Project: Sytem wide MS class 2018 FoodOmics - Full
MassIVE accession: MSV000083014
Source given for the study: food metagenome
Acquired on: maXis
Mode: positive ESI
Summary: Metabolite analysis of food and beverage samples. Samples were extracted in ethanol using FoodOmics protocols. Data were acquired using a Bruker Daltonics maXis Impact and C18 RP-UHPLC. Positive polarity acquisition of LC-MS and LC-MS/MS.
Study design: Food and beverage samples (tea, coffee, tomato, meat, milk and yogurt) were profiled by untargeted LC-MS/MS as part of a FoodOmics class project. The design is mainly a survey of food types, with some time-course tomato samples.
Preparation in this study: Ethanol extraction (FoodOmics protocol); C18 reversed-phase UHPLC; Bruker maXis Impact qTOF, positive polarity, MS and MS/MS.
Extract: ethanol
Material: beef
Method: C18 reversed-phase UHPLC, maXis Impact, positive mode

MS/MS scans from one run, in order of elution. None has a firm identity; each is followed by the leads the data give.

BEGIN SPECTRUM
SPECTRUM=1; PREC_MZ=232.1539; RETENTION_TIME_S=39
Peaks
74.062	8
85.029	100 (C4H5O2+)
86.098	10
144.100	14
156.077	6
173.085	5
232.156	14 (precursor)
END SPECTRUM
Ion formula C11H22NO4+; adduct and structure open. Likely class: Fatty Acyls. This scan alone may not settle the call.

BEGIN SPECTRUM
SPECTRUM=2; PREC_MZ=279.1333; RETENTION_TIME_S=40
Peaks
91.055	12
116.071	24 (C5H10NO2+)
117.072	5
119.048	17
136.075	100 (C8H10NO+)
137.078	8
END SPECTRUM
Likely tyrosyl-proline, NC(Cc1ccc(O)cc1)C(=O)N1CCCC1C(=O)O or a close isomer (C14H18N2O4, [M+H]+). Likely class: Carboxylic acids and derivatives.
Candidates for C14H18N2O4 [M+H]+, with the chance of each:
- tyrosyl-proline, NC(Cc1ccc(O)cc1)C(=O)N1CCCC1C(=O)O, p=77%
- not listed, p=23%

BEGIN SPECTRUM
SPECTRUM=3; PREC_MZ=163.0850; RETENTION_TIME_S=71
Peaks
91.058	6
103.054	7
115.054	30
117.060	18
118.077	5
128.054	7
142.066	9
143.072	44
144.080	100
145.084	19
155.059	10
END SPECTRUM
By mass alone: 115.054 C9H7+, 103.054 C8H7+. Formula: undetermined. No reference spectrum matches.

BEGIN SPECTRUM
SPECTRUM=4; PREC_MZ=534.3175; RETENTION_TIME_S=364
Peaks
104.107	11 (C5H14NO+)
184.072	100 (C9H12O4+•)
185.075	5
END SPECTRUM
Probably PC 18:2, C26H48NO8P, as [M+H]+.

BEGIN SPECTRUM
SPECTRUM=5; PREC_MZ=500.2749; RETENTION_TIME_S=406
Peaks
119.086	10 (C9H11+)
121.102	8 (C9H13+)
133.101	11 (C10H13+)
147.117	8 (C11H15+)
195.003	10 (C3H9NaO6P+)
203.180	12 (C15H23+)
330.278	35
337.272	25
361.274	98
362.277	15
439.221	11 (C21H37NaO6P+)
457.233	100 (C21H39NaO7P+)
458.236	27
500.274	9 (precursor)
END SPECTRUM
Likely formula C23H44NO7P ([M+Na]+, ion C23H44NNaO7P+). Likely class: Glycerophospholipids. This scan alone may not settle the call.

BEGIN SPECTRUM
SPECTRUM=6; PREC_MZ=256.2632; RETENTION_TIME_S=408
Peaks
81.070	9 (C6H9+)
83.086	5 (C6H11+)
95.087	14
97.101	5 (C7H13+)
109.103	9
226.251	5
238.254	14 (C16H32N+)
256.264	100 (precursor)
END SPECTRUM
Likely formula C16H33NO ([M+H]+, ion C16H34NO+).
Candidates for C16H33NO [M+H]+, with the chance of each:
- CCCCCCCCCCCC=CCC(N)CO (in silico), p=9%
- 16-aminohexadecan-2-one, CC(=O)CCCCCCCCCCCCCCN, p=6%
- not listed, p=85%

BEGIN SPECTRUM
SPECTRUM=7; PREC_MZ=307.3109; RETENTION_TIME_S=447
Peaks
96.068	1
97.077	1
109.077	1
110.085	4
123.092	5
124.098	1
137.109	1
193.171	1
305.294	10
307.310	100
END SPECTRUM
Ranked ion formulas (unconfirmed): C20H39N2+ 0.87. Assuming C20H39N2+: fragments: 193.171 C12H21N2+, 123.092 C7H11N2+, 109.077 C6H9N2+. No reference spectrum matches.

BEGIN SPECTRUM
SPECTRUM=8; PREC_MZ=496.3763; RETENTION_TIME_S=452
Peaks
86.098	18
104.107	56 (C5H14NO+)
105.108	4
124.999	35 (C2H6O4P+)
166.062	8
181.024	18
184.073	100 (C5H15NO4P+)
240.097	15
494.360	74
496.377	30 (precursor)
END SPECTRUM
Probably LPC O-17:0, C25H54NO6P, as [M+H]+.

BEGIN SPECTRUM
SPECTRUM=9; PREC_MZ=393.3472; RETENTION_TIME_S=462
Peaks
279.276	3
307.312	18 (C20H39N2+)
308.311	5
393.347	100 (precursor)
END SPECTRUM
Best ion formula, uncertain: C24H45N2O2+.

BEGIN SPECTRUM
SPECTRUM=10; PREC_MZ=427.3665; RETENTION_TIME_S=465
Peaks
121.065	15 (C8H9O+)
184.067	5
305.296	7 (C20H37N2+)
307.309	39 (C20H39N2+)
308.315	7
427.368	100 (precursor)
END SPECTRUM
Best ion formula, uncertain: C28H47N2O+.

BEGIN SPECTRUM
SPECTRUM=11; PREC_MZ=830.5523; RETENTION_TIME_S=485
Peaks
146.981	4
184.073	100
647.487	41
648.491	16
649.488	5
771.477	49 (C39H73NaO11P+)
772.478	20
773.482	6
816.576	4
830.555	42 (precursor)
END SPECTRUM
Best ion formula, uncertain: C42H82NNaO11P+.

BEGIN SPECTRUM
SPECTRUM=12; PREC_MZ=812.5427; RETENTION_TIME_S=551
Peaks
86.097	5 (C5H12N+)
146.981	3
184.073	100
185.075	5
341.303	2
629.478	28
630.481	11
631.485	6
673.510	2
753.468	25 (C39H71NaO10P+)
754.471	11
755.481	5 (C39H73NaO10P+)
810.498	3
812.542	18 (precursor)
END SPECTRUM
Best ion formula, uncertain: C42H80NNaO10P+. Likely class: Glycerophospholipids.

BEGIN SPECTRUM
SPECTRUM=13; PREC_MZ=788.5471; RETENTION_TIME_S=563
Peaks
86.098	4
125.001	6
184.073	100 (C5H15NO4P+)
185.075	11
446.897	2
605.548	3
770.534	2
786.559	2
788.546	13 (precursor)
END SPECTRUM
Probably PS 36:2, C42H78NO10P, as [M+H]+.

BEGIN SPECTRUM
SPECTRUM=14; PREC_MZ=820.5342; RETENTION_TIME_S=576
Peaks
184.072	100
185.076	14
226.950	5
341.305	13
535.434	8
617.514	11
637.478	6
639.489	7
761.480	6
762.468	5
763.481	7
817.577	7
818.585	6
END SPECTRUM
Best ion formula, uncertain: C42H79NO12P+.
